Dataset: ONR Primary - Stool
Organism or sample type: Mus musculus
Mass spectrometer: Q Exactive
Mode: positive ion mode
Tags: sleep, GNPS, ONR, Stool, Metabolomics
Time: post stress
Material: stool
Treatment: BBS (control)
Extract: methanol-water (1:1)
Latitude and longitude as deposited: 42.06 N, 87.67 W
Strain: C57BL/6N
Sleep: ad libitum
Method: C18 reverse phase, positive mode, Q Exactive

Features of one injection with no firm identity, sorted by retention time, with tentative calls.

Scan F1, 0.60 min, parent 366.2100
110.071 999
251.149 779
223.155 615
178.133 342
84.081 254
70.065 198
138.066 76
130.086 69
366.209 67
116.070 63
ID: Low-mass fragments fit 138.066 C6H8N3O+, 116.070 C5H10NO2+, 110.071 C5H8N3+, 84.081 C5H10N+, 70.065 C4H8N+.

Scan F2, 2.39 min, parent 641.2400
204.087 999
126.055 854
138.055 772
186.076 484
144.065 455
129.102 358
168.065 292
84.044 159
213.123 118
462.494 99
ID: Ion formula probably C25H41N2O17+. Class: Organooxygen compounds. (p = 0.88).
Assigned peaks: m/z 84.044 C4H6NO+ | m/z 126.055 C6H8NO2+ | m/z 129.102 C6H13N2O+ | m/z 138.055 C7H8NO2+ | m/z 144.065 C6H10NO3+ | m/z 168.065 C8H10NO3+ | m/z 186.076 C8H12NO4+ | m/z 204.087 C8H14NO5+ | m/z 213.123 C10H17N2O3+

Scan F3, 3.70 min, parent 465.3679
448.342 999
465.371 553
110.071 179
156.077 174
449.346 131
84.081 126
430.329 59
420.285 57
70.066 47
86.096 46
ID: C27H49N2O4+; most likely C27H48N2O4 as [M+H]+. No structure assigned. Class: Steroids and steroid derivatives. (p = 0.72).
Assigned peaks: m/z 70.066 C4H8N+ | m/z 84.081 C5H10N+ | m/z 86.096 C5H12N+ | m/z 448.342 C27H46NO4+ loss of NH3 | m/z 465.371 precursor
Ranked candidates for C27H48N2O4 [M+H]+: CC(CCC(=O)NCCCN)C1CCC2C3C(O)C(O)C4CC(O)CCC4(C)C3CCC12C (in silico) 0.15 | CC(CCC(=O)NCCCN)C1C(O)CC2C3C(O)CC4CC(O)CCC4(C)C3CCC21C (in silico) 0.04 | none of these 0.81

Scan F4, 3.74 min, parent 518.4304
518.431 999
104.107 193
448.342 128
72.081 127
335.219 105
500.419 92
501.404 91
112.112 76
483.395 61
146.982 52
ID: C31H56N3O3+; most likely C31H57N3O4 as [M+H-H2O]+. No structure assigned. Class: Steroids and steroid derivatives. This scan alone may not settle the call. (p = 0.83).
Assigned peaks: m/z 72.081 C4H10N+ | m/z 104.107 C5H14NO+ | m/z 112.112 C7H14N+ | m/z 335.219 C18H29N3O3+• | m/z 483.395 C31H51N2O2+ loss of H2O + NH3 | m/z 500.419 C31H54N3O2+ loss of H2O | m/z 501.404 C31H53N2O3+ loss of NH3 | m/z 518.431 precursor
Ranked candidates for C31H57N3O4 [M+H-H2O]+: Spermidine-CA, CC(CCC(=O)NCCCNCCCCN)C1CCC2C3C(O)CC4CC(O)CCC4(C)C3CC(O)C12C (in silico) 0.13 | none of these 0.87

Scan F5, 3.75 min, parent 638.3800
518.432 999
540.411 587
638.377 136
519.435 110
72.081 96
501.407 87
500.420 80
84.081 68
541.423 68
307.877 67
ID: Ion formula probably C31H57N3NaO7S+. Another ion of the same compound would help confirm this.

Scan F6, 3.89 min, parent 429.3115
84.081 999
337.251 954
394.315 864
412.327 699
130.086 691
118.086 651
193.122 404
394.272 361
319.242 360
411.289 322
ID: Low-mass fragments fit 130.086 C6H12NO2+, 118.086 C5H12NO2+, 84.081 C5H10N+.

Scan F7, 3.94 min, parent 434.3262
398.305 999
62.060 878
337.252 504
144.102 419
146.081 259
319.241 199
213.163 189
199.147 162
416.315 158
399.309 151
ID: [M+H-H2O]+ of C26H45NO5; probably CC(CCC(=O)OCCN)C1CCC2C3C(O)CC4CC(O)CCC4(C)C3CC(O)C12C or a near isomer. (p = 0.76).
Assigned peaks: m/z 62.060 C2H8NO+ | m/z 144.102 C7H14NO2+ | m/z 146.081 C6H12NO3+ | m/z 199.147 C15H19+ | m/z 213.163 C16H21+ | m/z 319.241 C24H31+ | m/z 337.252 C24H33O+ loss of C2H11NO3 | m/z 398.305 C26H40NO2+ loss of 2 H2O | m/z 416.315 C26H42NO3+ loss of H2O
Ranked candidates for C26H45NO5 [M+H-H2O]+: CC(CCC(=O)OCCN)C1CCC2C3C(O)CC4CC(O)CCC4(C)C3CC(O)C12C 0.39 | CC(CCC(=O)NCCO)C1CCC2C3C(O)CC4CC(O)CCC4(C)C3CC(O)C12C (in silico) 0.04 | none of these 0.57

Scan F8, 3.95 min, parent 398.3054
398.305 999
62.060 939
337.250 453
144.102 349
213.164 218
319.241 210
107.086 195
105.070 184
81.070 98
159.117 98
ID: C26H40NO2+; most likely C26H43NO4 as [M+H-2H2O]+. No structure assigned. Class: Steroids and steroid derivatives. (p = 0.81).
Assigned peaks: m/z 62.060 C2H8NO+ | m/z 81.070 C6H9+ | m/z 105.070 C8H9+ | m/z 107.086 C8H11+ | m/z 144.102 C7H14NO2+ | m/z 159.117 C12H15+ | m/z 213.164 C16H21+ | m/z 319.241 C24H31+ loss of C2H9NO2 | m/z 398.305 precursor
